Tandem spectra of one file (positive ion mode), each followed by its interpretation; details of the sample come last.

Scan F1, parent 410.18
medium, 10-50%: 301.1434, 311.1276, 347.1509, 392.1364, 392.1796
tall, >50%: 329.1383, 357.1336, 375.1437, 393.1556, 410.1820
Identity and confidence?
Not annotated. Retention time: 292 s.

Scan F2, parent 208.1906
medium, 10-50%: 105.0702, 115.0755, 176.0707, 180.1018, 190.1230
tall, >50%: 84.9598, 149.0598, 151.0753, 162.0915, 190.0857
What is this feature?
Unassigned. Retention time: 295 s.

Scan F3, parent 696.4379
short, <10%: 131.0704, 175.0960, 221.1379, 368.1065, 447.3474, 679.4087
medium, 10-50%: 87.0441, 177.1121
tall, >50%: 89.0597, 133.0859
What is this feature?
Low-mass fragments fit 133.0859 C6H13O3+, 89.0597 C4H9O2+, 87.0441 C4H7O2+. Commonly read as 133.0859 (polyethylene glycol unit), 89.0597 (polyethylene glycol unit), though other structures fit. Retention time: 295 s.

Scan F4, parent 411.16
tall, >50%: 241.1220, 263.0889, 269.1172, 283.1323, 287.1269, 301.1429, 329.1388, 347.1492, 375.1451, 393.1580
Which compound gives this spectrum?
Probably not a sample metabolite as such: calcium adduct ion, CaC15H33NO7S+. Retention time: 295 s.

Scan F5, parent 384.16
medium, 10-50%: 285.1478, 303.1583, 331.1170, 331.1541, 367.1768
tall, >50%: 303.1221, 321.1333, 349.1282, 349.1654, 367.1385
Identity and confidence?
Probably not a sample metabolite as such: calcium adduct ion, CaC13H32N2O6S+. Retention time: 298 s.

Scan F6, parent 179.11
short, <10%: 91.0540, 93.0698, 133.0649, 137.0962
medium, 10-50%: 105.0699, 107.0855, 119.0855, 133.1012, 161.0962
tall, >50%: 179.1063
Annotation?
No annotation. Retention time: 299 s.

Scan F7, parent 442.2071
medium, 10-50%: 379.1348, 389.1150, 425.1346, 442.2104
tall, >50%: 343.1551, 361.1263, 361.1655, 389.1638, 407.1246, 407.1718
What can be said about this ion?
No annotation. Retention time: 301 s.

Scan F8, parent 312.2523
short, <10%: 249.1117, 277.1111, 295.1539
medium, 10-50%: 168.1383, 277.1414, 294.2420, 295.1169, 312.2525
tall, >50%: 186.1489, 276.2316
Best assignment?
Low-mass fragments fit 168.1383 C10H18NO+. Retention time: 301 s.

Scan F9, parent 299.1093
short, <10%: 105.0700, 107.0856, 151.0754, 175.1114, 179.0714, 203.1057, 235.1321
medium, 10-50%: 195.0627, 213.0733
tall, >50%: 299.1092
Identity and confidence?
Low-mass fragments fit 107.0856 C8H11+, 105.0700 C8H9+. Retention time: 302 s.

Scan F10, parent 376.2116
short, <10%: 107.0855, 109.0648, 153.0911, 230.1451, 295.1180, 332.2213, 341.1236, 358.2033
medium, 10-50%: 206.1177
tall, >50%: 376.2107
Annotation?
Low-mass fragments fit 153.0911 C9H13O2+, 109.0648 C7H9O+, 107.0855 C8H11+. Retention time: 302 s.

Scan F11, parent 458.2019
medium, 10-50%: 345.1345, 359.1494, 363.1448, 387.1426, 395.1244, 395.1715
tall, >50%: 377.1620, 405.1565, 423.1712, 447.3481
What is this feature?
No annotation. Retention time: 303 s.

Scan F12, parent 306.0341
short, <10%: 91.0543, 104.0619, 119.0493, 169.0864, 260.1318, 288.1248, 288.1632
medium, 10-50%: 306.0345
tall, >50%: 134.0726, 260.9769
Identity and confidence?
Not annotated. Retention time: 305 s.

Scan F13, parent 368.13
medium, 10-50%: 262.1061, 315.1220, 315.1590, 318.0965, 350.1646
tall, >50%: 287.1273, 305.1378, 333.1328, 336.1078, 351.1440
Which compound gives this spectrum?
Likely metal adduct ion. Retention time: 307 s.

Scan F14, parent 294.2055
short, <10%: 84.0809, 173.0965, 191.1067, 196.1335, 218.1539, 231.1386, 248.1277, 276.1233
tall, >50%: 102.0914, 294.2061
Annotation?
Low-mass fragments fit 102.0914 C5H12NO+, 84.0809 C5H10N+. Retention time: 307 s.

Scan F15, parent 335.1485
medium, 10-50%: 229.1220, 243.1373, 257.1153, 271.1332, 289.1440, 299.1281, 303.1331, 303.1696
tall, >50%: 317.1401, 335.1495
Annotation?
Not annotated. Retention time: 308 s.

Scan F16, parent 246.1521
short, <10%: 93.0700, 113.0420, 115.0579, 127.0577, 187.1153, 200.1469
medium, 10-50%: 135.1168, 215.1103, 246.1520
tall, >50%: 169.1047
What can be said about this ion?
No annotation. Retention time: 308 s.

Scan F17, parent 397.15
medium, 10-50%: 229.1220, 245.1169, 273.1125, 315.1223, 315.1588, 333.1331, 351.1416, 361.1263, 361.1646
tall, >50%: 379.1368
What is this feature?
No confident match or formula. Retention time: 309 s.

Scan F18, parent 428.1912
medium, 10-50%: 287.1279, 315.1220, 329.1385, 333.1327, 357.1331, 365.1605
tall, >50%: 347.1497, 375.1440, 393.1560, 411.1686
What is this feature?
No confident match or formula. Retention time: 310 s.

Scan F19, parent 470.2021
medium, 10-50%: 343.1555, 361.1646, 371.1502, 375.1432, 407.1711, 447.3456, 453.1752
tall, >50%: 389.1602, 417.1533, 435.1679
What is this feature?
Unassigned. Retention time: 311 s.

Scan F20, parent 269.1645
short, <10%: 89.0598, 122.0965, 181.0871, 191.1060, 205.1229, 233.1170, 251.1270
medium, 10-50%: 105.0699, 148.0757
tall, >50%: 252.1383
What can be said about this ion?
Low-mass fragments fit 122.0965 C8H12N+, 105.0699 C8H9+. Retention time: 313 s.

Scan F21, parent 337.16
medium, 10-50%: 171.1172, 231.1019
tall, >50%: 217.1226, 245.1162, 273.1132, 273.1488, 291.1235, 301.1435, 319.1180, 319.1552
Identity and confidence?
Probably not a sample metabolite as such: calcium adduct ion, CaC13H31NO4S+. Retention time: 315 s.

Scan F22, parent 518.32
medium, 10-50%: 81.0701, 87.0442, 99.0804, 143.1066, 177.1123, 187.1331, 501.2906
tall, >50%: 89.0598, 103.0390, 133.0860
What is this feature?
Low-mass fragments fit 143.1066 C8H15O2+, 133.0860 C6H13O3+, 103.0390 C4H7O3+, 99.0804 C6H11O+, 89.0598 C4H9O2+, 87.0442 C4H7O2+, 81.0701 C6H9+. Commonly read as 133.0860 (polyethylene glycol unit), 89.0598 (polyethylene glycol unit), though other structures fit. Retention time: 316 s.

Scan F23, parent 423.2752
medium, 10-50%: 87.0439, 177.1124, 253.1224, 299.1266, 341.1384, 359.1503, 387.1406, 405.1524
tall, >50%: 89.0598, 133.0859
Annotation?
Low-mass fragments fit 133.0859 C6H13O3+, 89.0598 C4H9O2+, 87.0439 C4H7O2+. Commonly read as 133.0859 (polyethylene glycol unit), 89.0598 (polyethylene glycol unit), though other structures fit. Retention time: 316 s.

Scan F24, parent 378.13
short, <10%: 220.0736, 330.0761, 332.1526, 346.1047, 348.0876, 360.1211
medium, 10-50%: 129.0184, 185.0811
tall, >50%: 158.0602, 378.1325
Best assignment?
Low-mass fragments fit 129.0184 C5H5O4+. Retention time: 318 s.

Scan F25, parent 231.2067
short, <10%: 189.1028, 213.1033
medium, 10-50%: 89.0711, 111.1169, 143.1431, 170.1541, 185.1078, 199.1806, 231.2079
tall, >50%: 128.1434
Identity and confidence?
Low-mass fragments fit 170.1541 C10H20NO+, 143.1431 C9H19O+, 128.1434 C8H18N+, 111.1169 C8H15+, 89.0711 C3H9N2O+. Retention time: 319 s.

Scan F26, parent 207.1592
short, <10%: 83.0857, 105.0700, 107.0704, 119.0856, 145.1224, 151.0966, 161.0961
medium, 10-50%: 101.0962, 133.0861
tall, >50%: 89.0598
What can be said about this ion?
Low-mass fragments fit 151.0966 C6H15O4+, 133.0861 C6H13O3+, 101.0962 C6H13O+, 89.0598 C4H9O2+. Commonly read as 89.0598 (polyethylene glycol unit), though other structures fit. Retention time: 320 s.

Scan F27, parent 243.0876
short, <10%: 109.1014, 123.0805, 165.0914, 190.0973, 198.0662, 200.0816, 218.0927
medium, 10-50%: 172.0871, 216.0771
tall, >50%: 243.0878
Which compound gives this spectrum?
Low-mass fragments fit 172.0871 C10H10N3+, 165.0914 C10H13O2+, 123.0805 C8H11O+, 109.1014 C8H13+. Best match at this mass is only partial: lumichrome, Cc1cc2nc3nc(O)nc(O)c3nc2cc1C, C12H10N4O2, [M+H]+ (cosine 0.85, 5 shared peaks). Retention time: 321 s.

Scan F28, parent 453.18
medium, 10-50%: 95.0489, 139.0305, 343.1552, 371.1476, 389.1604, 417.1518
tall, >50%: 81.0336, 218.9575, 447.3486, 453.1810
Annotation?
Probably not a sample metabolite as such: calcium adduct ion, CaC18H36NO7Cl+. Retention time: 322 s.

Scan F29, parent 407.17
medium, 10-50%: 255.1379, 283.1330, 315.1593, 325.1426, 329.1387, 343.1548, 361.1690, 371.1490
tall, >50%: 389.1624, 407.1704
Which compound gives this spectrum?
Unassigned. Retention time: 322 s.

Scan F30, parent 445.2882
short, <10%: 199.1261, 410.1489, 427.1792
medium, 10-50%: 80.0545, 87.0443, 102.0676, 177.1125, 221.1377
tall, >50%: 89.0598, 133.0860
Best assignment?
Low-mass fragments fit 133.0860 C6H13O3+, 89.0598 C4H9O2+, 87.0443 C4H7O2+. Commonly read as 133.0860 (polyethylene glycol unit), 89.0598 (polyethylene glycol unit), though other structures fit. Retention time: 323 s.

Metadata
Source given for the study: environmental samples
Instrument: Q Exactive
Preparation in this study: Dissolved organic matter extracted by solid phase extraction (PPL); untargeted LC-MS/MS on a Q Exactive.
Setting: coral reef incubation experiment
Material: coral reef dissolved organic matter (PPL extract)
Extract: solid phase extraction PPL
Study: Coral reef DOM - REACTOME Hawaii 2017
Keywords: Coral, Incubation, Marine DOM
MassIVE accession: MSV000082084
